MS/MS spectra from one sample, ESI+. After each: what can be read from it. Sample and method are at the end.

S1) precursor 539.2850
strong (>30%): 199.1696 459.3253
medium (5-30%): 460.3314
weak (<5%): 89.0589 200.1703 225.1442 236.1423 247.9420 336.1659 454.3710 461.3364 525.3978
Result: Likely formula C23H48O10S ([M+Na]+, ion C23H48NaO10S+). Another ion of the same compound would help confirm this. Estimated probability 0.84. tR 341 s.
Fragment ions: 199.1696: C12H23O2+; 459.3253: C23H48NaO7+ (loss of SO3)

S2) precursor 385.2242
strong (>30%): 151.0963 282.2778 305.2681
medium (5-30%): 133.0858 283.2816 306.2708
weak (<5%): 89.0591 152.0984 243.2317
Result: Tentatively 2-[2-(2-undecoxyethoxy)ethoxy]ethyl hydrogen sulfate, CCCCCCCCCCCOCCOCCOCCOS(=O)(=O)O or a related isomer (C17H36O7S, [M+H]+). Class: Organic sulfuric acids and derivatives. Estimated probability 0.60. tR 329 s.
Fragment ions: 133.0858: C6H13O3+; 151.0963: C6H15O4+; 243.2317: C15H31O2+; 305.2681: C17H37O4+ (loss of SO3)
Possible structures for C17H36O7S [M+H]+ (probability): 2-[2-(2-undecoxyethoxy)ethoxy]ethyl hydrogen sulfate, CCCCCCCCCCCOCCOCCOCCOS(=O)(=O)O: 60%; none of these: 40%

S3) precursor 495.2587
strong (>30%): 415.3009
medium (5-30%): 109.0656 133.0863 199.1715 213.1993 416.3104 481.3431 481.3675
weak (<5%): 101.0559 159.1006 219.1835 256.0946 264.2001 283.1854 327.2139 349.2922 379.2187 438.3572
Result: Likely formula C21H44O9S ([M+Na]+, ion C21H44NaO9S+). Class: Organic sulfuric acids and derivatives. Another ion of the same compound would help confirm this. Estimated probability 0.83. tR 339 s.
Fragment ions: 109.0656: C7H9O+; 133.0863: C6H13O3+; 159.1006: C8H15O3+; 283.1854: C14H28NaO4+; 349.2922: C19H41O5+; 415.3009: C21H44NaO6+ (loss of SO3)

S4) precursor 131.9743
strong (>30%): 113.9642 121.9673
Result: Reads as iron adduct ion (FeC2H6NO2+). Estimated probability 0.97. tR 325 s.

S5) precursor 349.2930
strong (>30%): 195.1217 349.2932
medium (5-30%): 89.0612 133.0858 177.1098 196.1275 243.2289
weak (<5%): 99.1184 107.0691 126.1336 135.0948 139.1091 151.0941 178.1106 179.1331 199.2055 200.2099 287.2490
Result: Likely formula C19H40O5 ([M+H]+, ion C19H41O5+). A better scan would help confirm this. Estimated probability 0.88. tR 332 s.
Fragment ions: 107.0691: C4H11O3+; 195.1217: C8H19O5+; 349.2932: C19H41O5+ precursor
Possible structures for C19H40O5 [M+H]+ (probability): 2-[2-[2-(2-undecoxyethoxy)ethoxy]ethoxy]ethanol, CCCCCCCCCCCOCCOCCOCCOCCO: 31%; 2-[2-[2-[2-(2-methyldecoxy)ethoxy]ethoxy]ethoxy]ethanol, CCCCCCCCC(C)COCCOCCOCCOCCO: 3%; none of these: 66%

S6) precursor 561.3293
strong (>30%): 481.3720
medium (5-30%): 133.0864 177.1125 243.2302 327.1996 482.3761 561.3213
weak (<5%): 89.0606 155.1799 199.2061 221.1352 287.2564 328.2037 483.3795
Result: [M+H]+ of C25H52O11S; probably CCCCCCCCCCCOCCOCCOCCOCCOCCOCCOCCOS(=O)(=O)O or a near isomer. Estimated probability 0.74. tR 340 s.
Fragment ions: 89.0606: C4H9O2+; 133.0864: C6H13O3+; 177.1125: C8H17O4+; 243.2302: C15H31O2+; 287.2564: C17H35O3+; 327.1996: C14H31O8+; 481.3720: C25H53O8+ (loss of SO3)
Possible structures for C25H52O11S [M+H]+ (probability): CCCCCCCCCCCOCCOCCOCCOCCOCCOCCOCCOS(=O)(=O)O: 74%; none of these: 26%

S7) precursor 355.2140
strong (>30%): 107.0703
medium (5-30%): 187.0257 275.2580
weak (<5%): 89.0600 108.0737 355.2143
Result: [M+H]+ of C16H34O6S; probably 2-(2-dodecoxyethoxy)ethyl hydrogen sulfate, CCCCCCCCCCCCOCCOCCOS(=O)(=O)O or a near isomer. Class: Organic sulfuric acids and derivatives. Estimated probability 0.76. tR 341 s.
Fragment ions: 89.0600: C4H9O2+; 107.0703: C4H11O3+; 187.0257: C4H11O6S+; 275.2580: C16H35O3+ (loss of SO3); 355.2143: C16H35O6S+ precursor
Possible structures for C16H34O6S [M+H]+ (probability): 2-(2-dodecoxyethoxy)ethyl hydrogen sulfate, CCCCCCCCCCCCOCCOCCOS(=O)(=O)O: 76%; none of these: 24%

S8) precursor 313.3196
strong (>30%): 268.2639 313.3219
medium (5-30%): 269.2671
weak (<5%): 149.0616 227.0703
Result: [M+H]+ of C19H40N2O; probably N-[3-(dimethylamino)propyl]tetradecanamide, CCCCCCCCCCCCCC(=O)NCCCN(C)C or a near isomer. Class: Fatty Acyls. Estimated probability 0.81. tR 329 s.
Fragment ions: 268.2639: C17H34NO+ (loss of C2H7N); 313.3219: C19H41N2O+ precursor
Possible structures for C19H40N2O [M+H]+ (probability): N-[3-(dimethylamino)propyl]tetradecanamide, CCCCCCCCCCCCCC(=O)NCCCN(C)C: 81%; none of these: 19%

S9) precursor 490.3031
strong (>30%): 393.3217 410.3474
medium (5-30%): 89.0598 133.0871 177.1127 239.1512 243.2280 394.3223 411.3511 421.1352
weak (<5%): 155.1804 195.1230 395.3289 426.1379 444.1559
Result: Likely formula C21H44O9S ([M+NH4]+, ion C21H48NO9S+). tR 338 s.

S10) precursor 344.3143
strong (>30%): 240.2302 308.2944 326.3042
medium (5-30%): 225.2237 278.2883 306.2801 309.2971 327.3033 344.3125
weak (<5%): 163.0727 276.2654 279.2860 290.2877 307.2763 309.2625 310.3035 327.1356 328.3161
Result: Likely formula C20H41NO3 ([M+H]+, ion C20H42NO3+). A better scan would help confirm this. Estimated probability 0.76. tR 335 s.
Fragment ions: 240.2302: C15H30NO+; 308.2944: C20H38NO+ (loss of 2 H2O); 326.3042: C20H40NO2+ (loss of H2O); 344.3125: C20H42NO3+ precursor

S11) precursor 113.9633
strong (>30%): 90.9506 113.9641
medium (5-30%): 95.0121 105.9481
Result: Reads as inorganic or metal-containing ion. A better scan would help confirm this. Estimated probability 0.68. tR 325 s.

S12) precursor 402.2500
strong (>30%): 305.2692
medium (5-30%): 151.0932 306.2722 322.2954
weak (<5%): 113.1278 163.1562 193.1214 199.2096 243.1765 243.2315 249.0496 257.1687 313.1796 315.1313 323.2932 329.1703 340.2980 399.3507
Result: Likely formula C17H36O7S ([M+NH4]+, ion C17H40NO7S+). Estimated probability 0.83. tR 329 s.
Fragment ions: 305.2692: C17H37O4+ (loss of H3NO3S)
Possible structures for C17H36O7S [M+NH4]+ (probability): 2-[2-(2-undecoxyethoxy)ethoxy]ethyl hydrogen sulfate, CCCCCCCCCCCOCCOCCOCCOS(=O)(=O)O: 47%; none of these: 53%

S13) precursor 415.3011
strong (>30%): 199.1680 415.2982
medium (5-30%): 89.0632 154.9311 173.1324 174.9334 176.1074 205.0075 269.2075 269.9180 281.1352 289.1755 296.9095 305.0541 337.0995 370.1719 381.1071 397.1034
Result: Ion formula C21H44NaO6+; adduct and structure open. Another ion of the same compound would help confirm this. tR 339 s.

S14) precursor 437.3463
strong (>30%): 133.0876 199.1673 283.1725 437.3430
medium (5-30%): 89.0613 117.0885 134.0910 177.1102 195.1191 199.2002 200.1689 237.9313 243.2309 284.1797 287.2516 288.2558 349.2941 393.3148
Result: Best ion formula, uncertain: C23H49O7+. A better scan would help confirm this. Estimated probability 0.78. tR 339 s.
Fragment ions: 199.1673: C12H23O2+; 243.2309: C15H31O2+; 283.1725: C12H27O7+; 349.2941: C19H41O5+ (loss of C4H8O2); 437.3430: C23H49O7+ precursor
Possible structures for C23H48O7 [M+H]+ (probability): CCCCCCCCCCCOCCOCCOCCOCCOCCOCCO: 12%; CCCCCCC(CCCC)OCCOCCOCCOCCOCCOCCO: 4%; CCCCCCOCCOCCOCCOCCOCCOCCOCCCCC: 3%; none of these: 81%

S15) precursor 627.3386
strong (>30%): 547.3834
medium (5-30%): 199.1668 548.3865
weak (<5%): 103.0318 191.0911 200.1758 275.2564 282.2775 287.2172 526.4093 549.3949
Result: Likely formula C27H56O12S ([M+Na]+, ion C27H56NaO12S+). Class: Organic sulfuric acids and derivatives. Another ion of the same compound would help confirm this. Estimated probability 0.88. tR 342 s.
Fragment ions: 547.3834: C27H56NaO9+ (loss of SO3)

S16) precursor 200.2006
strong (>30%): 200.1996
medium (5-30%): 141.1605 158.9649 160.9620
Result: Ion formula C12H26NO+; adduct and structure open. tR 338 s.

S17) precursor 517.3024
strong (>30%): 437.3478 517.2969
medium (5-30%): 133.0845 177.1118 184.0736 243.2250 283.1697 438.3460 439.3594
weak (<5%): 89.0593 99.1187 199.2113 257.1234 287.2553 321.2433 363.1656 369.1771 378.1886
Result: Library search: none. Formula: undetermined. Neutral losses: SO3 to 437.3478. Small ions: 89.0593 C4H9O2+. tR 340 s.

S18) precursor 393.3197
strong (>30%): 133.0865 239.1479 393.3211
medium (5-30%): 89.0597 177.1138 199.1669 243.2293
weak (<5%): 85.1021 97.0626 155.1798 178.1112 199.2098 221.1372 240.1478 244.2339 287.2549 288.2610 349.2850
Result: Likely formula C21H44O6 ([M+H]+, ion C21H45O6+). A better scan would help confirm this. Estimated probability 0.80. tR 337 s.
Fragment ions: 85.1021: C6H13+; 155.1798: C11H23+; 239.1479: C10H23O6+; 393.3211: C21H45O6+ precursor
Possible structures for C21H44O6 [M+H]+ (probability): 2-[2-[2-[2-(2-undecoxyethoxy)ethoxy]ethoxy]ethoxy]ethanol, CCCCCCCCCCCOCCOCCOCCOCCOCCO: 24%; CCCCCCCC(C)CCOCCOCCOCCOCCOCCO: 5%; CCCCCCCCC(C)COCCOCCOCCOCCOCCO: 4%; CCCCCCC(CCCC)OCCOCCOCCOCCOCCO: 4%; CCCCCCC(C)CCCOCCOCCOCCOCCOCCO: 3%; none of these: 60%

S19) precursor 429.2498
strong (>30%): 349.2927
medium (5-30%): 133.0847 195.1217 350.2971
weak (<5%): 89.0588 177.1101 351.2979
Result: Tentatively CCCCCCCCCCCOCCOCCOCCOCCOS(=O)(=O)O or a related isomer (C19H40O8S, [M+H]+). Class: Organic sulfuric acids and derivatives. Estimated probability 0.54. tR 332 s.
Fragment ions: 89.0588: C4H9O2+; 133.0847: C6H13O3+; 195.1217: C8H19O5+; 349.2927: C19H41O5+ (loss of SO3)
Possible structures for C19H40O8S [M+H]+ (probability): CCCCCCCCCCCOCCOCCOCCOCCOS(=O)(=O)O: 54%; none of these: 46%

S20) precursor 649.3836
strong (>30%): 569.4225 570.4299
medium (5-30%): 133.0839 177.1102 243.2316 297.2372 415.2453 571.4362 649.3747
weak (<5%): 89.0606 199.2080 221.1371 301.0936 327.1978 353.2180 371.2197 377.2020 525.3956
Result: Likely formula C29H60O13S ([M+H]+, ion C29H61O13S+). Estimated probability 0.84. tR 342 s.
Fragment ions: 89.0606: C4H9O2+; 243.2316: C15H31O2+; 569.4225: C29H61O10+ (loss of SO3); 649.3747: C29H61O13S+ precursor
Possible structures for C29H60O13S [M+H]+ (probability): CCCCCCCCCCCOCCOCCOCCOCCOCCOCCOCCOCCOCCOS(=O)(=O)O (in silico): 19%; none of these: 81%

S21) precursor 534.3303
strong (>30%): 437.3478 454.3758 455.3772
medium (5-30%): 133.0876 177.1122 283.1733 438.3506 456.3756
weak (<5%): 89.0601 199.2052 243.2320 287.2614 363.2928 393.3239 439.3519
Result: Likely formula C23H48O10S ([M+NH4]+, ion C23H52NO10S+). tR 339 s.

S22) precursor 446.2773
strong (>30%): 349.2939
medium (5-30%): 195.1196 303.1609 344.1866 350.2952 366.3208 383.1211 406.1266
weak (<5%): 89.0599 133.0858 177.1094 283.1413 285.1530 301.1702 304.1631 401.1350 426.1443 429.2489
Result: Tentatively CCCCCCCCCCCOCCOCCOCCOCCOS(=O)(=O)O or a related isomer (C19H40O8S, [M+NH4]+). Estimated probability 0.56. tR 335 s.
Fragment ions: 195.1196: C12H19S+; 344.1866: C17H30NO4S+; 349.2939: C19H41O5+ (loss of H3NO3S)
Possible structures for C19H40O8S [M+NH4]+ (probability): CCCCCCCCCCCOCCOCCOCCOCCOS(=O)(=O)O: 56%; none of these: 44%

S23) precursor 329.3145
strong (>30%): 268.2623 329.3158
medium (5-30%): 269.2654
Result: [M+H]+ of C19H40N2O2; probably N,N-dimethyl-3-(tetradecanoylamino)propan-1-amine oxide, CCCCCCCCCCCCCC(=O)NCCC[N+](C)(C)[O-] or a near isomer. Estimated probability 0.80. tR 329 s.
Fragment ions: 268.2623: C17H34NO+ (loss of C2H7NO); 329.3158: C19H41N2O2+ precursor
Possible structures for C19H40N2O2 [M+H]+ (probability): N,N-dimethyl-3-(tetradecanoylamino)propan-1-amine oxide, CCCCCCCCCCCCCC(=O)NCCC[N+](C)(C)[O-]: 80%; none of these: 20%

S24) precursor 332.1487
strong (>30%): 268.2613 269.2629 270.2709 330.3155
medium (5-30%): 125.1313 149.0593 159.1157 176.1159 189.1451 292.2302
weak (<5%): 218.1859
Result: Best ion formula, uncertain: C18H22NO5+. A better scan would help confirm this. Much of the strong signal is not assigned to this ion. tR 328 s.

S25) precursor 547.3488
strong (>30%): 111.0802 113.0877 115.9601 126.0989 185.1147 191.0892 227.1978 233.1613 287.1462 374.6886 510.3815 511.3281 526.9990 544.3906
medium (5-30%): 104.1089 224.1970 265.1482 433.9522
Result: Best ion formula, uncertain: C26H52NaO10+. Another ion of the same compound would help confirm this. tR 341 s.

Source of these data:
Source: Homo sapiens
Instrument: maXis
Preparation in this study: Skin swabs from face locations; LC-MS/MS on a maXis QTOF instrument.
Treatment: Colgate facial cleanser
Time: day 14, 88 hours after use
Material: facial skin swab
Study: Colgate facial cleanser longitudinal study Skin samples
